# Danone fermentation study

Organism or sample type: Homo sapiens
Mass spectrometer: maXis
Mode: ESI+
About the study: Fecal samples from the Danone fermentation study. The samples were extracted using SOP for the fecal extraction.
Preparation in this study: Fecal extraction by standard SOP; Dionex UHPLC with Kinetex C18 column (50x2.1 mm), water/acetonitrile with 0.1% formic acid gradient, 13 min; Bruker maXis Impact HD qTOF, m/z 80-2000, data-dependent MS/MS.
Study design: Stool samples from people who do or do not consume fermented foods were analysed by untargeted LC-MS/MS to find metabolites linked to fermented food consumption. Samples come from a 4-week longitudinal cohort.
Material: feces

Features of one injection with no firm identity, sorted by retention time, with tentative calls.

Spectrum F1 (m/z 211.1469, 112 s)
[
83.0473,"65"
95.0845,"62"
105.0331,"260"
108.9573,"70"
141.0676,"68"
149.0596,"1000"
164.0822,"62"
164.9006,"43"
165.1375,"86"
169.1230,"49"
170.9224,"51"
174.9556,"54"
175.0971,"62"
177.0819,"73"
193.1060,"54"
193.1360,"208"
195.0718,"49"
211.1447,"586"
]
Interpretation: Precursor loses H2O to 193.1360. Formula: undetermined. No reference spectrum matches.

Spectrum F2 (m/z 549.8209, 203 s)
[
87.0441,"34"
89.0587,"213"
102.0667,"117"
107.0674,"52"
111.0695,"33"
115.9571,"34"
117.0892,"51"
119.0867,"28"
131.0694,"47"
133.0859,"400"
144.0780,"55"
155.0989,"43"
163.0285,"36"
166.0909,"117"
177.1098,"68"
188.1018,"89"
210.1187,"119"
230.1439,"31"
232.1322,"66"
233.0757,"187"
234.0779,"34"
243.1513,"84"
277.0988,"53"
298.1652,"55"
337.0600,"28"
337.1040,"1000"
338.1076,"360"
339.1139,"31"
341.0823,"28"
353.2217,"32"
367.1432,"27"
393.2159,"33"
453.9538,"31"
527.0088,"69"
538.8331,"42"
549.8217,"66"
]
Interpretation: Small ions: 133.0859 C6H13O3+, 89.0587 C4H9O2+. Possible markers: 133.0859 (polyethylene glycol unit), 89.0587 (polyethylene glycol unit). Formula: undetermined. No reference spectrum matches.

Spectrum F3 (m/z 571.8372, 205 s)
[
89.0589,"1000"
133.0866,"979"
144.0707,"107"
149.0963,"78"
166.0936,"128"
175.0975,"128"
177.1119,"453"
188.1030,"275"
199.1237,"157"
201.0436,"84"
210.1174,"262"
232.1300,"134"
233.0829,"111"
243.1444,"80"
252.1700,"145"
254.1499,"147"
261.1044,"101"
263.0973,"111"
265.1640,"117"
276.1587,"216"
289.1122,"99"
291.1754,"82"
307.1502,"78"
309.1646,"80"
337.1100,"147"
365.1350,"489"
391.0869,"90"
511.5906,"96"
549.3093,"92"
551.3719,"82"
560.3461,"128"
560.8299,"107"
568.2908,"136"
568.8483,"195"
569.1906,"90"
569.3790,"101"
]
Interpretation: Small ions: 149.0963 C10H13O+, 89.0589 C4H9O2+. Possible markers: 89.0589 (polyethylene glycol unit). Formula: undetermined. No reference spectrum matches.

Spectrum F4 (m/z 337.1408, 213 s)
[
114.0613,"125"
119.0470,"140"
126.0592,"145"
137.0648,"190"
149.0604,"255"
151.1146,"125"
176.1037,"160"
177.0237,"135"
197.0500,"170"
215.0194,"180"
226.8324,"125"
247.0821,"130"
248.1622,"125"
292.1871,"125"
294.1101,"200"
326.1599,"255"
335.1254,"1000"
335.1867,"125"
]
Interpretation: The ion is C19H22NaO4+. Another ion of the same compound would help confirm this.

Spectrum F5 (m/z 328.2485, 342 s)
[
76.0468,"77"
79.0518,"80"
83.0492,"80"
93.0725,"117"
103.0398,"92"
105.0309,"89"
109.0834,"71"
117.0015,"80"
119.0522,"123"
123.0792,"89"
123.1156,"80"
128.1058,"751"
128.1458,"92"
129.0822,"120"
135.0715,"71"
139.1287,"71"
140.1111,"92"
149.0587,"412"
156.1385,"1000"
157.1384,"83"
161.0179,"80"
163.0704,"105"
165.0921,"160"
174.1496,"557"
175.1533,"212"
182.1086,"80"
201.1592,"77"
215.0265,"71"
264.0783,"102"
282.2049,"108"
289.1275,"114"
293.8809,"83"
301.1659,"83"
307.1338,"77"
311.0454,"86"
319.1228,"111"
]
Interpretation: Ion formula probably C18H34NO4+.
Peak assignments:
83.0492 C5H7O+
123.0792 C8H11O+
123.1156 C9H15+
128.1058 C7H14NO+
149.0587 C9H9O2+
156.1385 C9H18NO+
282.2049 C16H28NO3+

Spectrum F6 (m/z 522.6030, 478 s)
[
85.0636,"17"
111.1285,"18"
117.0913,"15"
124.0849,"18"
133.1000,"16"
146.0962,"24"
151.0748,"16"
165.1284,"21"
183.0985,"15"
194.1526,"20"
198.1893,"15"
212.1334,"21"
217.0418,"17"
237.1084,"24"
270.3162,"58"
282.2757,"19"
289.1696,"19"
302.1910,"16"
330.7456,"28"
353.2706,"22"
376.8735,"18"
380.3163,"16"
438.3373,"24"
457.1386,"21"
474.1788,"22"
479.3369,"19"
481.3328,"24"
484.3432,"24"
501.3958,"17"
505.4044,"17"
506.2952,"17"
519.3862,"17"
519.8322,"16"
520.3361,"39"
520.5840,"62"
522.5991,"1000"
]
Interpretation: Small ions: 146.0962 C10H12N+, 133.1000 C10H13+, 117.0913 C6H13O2+. Formula: undetermined. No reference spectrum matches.

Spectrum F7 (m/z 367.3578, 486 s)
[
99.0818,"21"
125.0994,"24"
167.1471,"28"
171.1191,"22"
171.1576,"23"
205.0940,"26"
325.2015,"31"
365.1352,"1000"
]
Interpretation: Ion formula probably C24H47O2+. Much of the strong signal is not assigned to this ion.

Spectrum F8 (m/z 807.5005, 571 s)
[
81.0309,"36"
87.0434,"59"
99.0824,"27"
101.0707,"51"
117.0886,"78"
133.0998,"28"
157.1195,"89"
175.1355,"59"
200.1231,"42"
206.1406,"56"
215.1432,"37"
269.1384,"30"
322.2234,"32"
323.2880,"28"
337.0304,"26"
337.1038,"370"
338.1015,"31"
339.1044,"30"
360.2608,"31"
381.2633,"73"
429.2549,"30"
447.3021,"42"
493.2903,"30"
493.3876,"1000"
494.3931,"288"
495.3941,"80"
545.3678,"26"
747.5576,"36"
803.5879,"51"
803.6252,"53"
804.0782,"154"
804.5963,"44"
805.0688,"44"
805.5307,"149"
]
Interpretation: Small ions: 101.0707 C4H9N2O+, 87.0434 C4H7O2+. Formula: undetermined. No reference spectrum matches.

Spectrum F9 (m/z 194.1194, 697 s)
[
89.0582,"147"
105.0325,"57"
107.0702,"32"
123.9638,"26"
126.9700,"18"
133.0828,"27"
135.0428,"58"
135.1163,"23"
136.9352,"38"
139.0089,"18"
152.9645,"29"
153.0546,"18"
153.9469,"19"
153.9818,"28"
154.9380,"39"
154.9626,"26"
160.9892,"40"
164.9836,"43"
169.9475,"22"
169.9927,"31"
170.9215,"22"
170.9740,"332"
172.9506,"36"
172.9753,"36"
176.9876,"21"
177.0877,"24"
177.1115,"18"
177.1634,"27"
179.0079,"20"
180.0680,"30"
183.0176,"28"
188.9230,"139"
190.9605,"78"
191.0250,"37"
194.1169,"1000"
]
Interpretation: Formula: undetermined. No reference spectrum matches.

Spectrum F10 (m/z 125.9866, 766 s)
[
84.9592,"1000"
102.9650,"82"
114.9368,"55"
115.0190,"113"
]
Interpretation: Reads as inorganic or metal-containing ion.
